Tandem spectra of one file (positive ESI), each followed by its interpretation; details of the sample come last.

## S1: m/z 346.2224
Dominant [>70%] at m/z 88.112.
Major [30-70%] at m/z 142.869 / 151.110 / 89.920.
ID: Best ion formula, uncertain: C17H32NO6+. This scan alone may not settle the call. Some main peaks are unassigned, so the spectrum may be mixed. Retention 978 s. Energy setting: 30.

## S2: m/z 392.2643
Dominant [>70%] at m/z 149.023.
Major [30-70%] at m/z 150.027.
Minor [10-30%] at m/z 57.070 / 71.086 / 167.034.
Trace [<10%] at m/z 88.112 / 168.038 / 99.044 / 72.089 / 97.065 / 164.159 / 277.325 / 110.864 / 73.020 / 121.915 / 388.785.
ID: Best ion formula, uncertain: C19H38NO7+. Another ion of the same compound would help confirm this. Estimated probability 0.72. The spectrum may be mixed. Retention 978 s. Energy setting: 30.
Peak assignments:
  57.070: C4H9+
  71.086: C5H11+
  88.112: C5H14N+
  97.065: C6H9O+
  99.044: C5H7O2+
  149.023: C8H5O3+
  167.034: C8H7O4+

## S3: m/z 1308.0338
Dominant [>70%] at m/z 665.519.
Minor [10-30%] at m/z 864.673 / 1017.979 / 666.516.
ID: Ion formula C82H140NaO10+; adduct and structure open. Another ion of the same compound would help confirm this. Some main peaks are unassigned, so the spectrum may be mixed. Retention 974 s. Energy setting: 30.

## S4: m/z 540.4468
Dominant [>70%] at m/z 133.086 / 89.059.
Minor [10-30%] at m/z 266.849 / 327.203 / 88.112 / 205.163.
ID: Tentatively CCCCCCCCCCCCCCOCCOCCOCCOCCOCCOCCOCCO or a related isomer (C28H58O8, [M+NH4]+). Class: Organooxygen compounds. Estimated probability 0.57. Retention 975 s. Energy setting: 30.
Ranked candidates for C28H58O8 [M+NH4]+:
  CCCCCCCCCCCCCCOCCOCCOCCOCCOCCOCCOCCO (57%)
  none of these (43%)

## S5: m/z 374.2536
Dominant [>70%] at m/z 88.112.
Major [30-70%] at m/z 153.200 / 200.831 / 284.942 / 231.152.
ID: Best ion formula, uncertain: C19H36NO6+. This scan alone may not settle the call. Some main peaks are unassigned, so the spectrum may be mixed. The spectrum may be mixed. Retention 975 s. Energy setting: 30.

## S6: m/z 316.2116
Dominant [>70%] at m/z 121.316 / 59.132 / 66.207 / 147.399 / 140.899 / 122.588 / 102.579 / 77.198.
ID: Best ion formula, uncertain: C16H30NO5+. This scan alone may not settle the call. Some main peaks are unassigned, so the spectrum may be mixed. The spectrum may be mixed. Retention 974 s. Energy setting: 30.

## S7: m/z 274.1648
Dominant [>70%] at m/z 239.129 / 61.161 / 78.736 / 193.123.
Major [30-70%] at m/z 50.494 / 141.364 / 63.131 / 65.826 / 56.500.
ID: Best ion formula, uncertain: C13H24NO5+. This scan alone may not settle the call. The spectrum may be mixed. Retention 977 s. Energy setting: 30.

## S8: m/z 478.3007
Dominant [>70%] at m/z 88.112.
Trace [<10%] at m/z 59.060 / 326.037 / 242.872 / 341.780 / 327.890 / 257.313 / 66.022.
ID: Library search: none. No formula scored well. Fragments with one fitting formula: 88.112 C5H14N+, 59.060 C2H7N2+. The spectrum may be mixed. Retention 975 s. Energy setting: 30.

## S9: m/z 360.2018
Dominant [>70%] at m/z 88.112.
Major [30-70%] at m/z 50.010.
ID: Best ion formula, uncertain: C17H30NO7+. Another ion of the same compound would help confirm this. Estimated probability 0.64. The spectrum may be mixed. Retention 975 s. Energy setting: 30.
Peak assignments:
  88.112: C5H14N+

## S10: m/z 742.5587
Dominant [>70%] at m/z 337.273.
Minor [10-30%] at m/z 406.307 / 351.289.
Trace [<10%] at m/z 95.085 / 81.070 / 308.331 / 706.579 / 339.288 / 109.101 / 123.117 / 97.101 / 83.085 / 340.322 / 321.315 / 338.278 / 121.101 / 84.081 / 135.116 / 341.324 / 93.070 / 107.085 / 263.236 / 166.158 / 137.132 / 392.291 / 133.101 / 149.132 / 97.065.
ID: Best ion formula, uncertain: C43H77NNaO7+. Another ion of the same compound would help confirm this. Estimated probability 0.67. The spectrum may be mixed. Retention 975 s. Energy setting: 30.
Peak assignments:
  81.070: C6H9+
  83.085: C6H11+
  95.085: C7H11+
  97.101: C7H13+
  109.101: C8H13+
  123.117: C9H15+
  308.331: C21H42N+
  321.315: C22H41O+
  337.273: C21H37O3+
  339.288: C21H39O3+
  351.289: C22H39O3+
  406.307: C26H41NNaO+

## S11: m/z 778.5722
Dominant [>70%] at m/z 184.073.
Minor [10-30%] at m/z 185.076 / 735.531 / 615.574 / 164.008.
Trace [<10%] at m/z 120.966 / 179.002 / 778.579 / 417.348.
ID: Best ion formula, uncertain: C43H82NNaO7P+. Class: Glycerophospholipids. Estimated probability 0.70. Retention 975 s. Energy setting: 30.
Peak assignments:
  164.008: C2H8NNaO4P+
  778.579: C43H82NNaO7P+ (precursor)

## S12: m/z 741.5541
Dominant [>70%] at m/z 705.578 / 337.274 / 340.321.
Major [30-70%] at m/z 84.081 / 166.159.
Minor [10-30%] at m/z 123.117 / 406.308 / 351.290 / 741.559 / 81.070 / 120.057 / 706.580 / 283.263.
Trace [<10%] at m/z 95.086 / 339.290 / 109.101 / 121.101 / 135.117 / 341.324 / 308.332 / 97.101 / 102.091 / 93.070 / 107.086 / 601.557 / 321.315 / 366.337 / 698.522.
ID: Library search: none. No formula scored well. Mass differences fit HCl to 705.578. Fragments with one fitting formula: 166.159 C11H20N+, 135.117 C10H15+, 123.117 C9H15+, 109.101 C8H13+, 95.086 C7H11+, 84.081 C5H10N+, 81.070 C6H9+. Commonly read as 84.081 (lysine or pipecolate immonium), though other structures fit. Retention 974 s. Energy setting: 30.

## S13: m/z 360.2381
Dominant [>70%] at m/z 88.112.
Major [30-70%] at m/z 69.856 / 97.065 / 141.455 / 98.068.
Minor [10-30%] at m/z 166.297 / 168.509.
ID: Best ion formula, uncertain: C18H34NO6+. This scan alone may not settle the call. Some main peaks are unassigned, so the spectrum may be mixed. The spectrum may be mixed. Retention 976 s. Energy setting: 30.

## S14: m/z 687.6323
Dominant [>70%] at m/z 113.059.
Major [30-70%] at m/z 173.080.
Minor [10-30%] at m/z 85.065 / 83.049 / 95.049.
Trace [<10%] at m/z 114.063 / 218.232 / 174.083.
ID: Best ion formula, uncertain: C41H84NO6+. The selected precursor is its M+1 isotope peak. Estimated probability 0.72. Retention 977 s. Energy setting: 30.

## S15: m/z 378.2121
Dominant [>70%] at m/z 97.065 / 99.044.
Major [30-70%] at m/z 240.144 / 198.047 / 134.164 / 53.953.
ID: Ion formula C17H32NO8+; adduct and structure open. This scan alone may not settle the call. Estimated probability 0.96. Retention 974 s. Energy setting: 30.
Peak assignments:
  97.065: C6H9O+
  99.044: C5H7O2+
  240.144: C9H22NO6+ loss of C8H10O2

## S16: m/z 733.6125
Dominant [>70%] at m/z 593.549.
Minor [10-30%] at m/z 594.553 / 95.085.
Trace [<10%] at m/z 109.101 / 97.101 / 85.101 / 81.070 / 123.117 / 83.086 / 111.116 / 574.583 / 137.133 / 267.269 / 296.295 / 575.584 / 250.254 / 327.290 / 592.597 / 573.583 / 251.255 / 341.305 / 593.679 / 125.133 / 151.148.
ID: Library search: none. No formula scored well. Fragments with one fitting formula: 109.101 C8H13+, 97.101 C7H13+, 95.085 C7H11+, 85.101 C6H13+. Retention 975 s. Energy setting: 30.

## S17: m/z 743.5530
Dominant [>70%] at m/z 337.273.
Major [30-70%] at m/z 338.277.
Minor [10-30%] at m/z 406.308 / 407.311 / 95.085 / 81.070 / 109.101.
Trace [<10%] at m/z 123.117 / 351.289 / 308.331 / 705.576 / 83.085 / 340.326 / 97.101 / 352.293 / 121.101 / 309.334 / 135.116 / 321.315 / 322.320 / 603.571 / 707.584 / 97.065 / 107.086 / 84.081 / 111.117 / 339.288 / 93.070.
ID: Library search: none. No formula scored well. Fragments with one fitting formula: 123.117 C9H15+, 121.101 C9H13+, 109.101 C8H13+, 97.101 C7H13+, 95.085 C7H11+, 83.085 C6H11+, 81.070 C6H9+. The spectrum may be mixed. Retention 976 s. Energy setting: 30.

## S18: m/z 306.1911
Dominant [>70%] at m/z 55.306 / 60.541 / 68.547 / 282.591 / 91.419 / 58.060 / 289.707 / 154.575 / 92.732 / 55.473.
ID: Best ion formula, uncertain: C14H28NO6+. Another ion of the same compound would help confirm this. Some main peaks are unassigned, so the spectrum may be mixed. Retention 976 s. Energy setting: 30.

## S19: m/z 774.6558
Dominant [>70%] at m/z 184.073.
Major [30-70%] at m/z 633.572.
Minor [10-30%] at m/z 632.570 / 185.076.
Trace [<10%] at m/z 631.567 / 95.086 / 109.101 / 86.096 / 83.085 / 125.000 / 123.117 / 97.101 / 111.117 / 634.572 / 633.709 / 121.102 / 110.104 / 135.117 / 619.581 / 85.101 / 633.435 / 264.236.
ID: Likely the lipid SM 39:1;O2 (C44H89N2O6P, [M+H]+). The selected precursor is its M+1 isotope peak. Estimated probability 0.86. The spectrum may be mixed. Retention 977 s. Energy setting: 30.

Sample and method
Sample origin: Caenorhabditis elegans
Instrument: Thermo Orbitrap ID-X Tribrid
Study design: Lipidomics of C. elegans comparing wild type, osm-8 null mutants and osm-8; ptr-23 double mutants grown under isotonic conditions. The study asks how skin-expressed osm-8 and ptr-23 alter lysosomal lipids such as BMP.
This injection: method: positive mode lipidomics, C18; medium: NGM plates with OP50, 51 mM NaCl; material: whole worms (day 1 adults); genotype: wild type; time: day 1 adult
Project: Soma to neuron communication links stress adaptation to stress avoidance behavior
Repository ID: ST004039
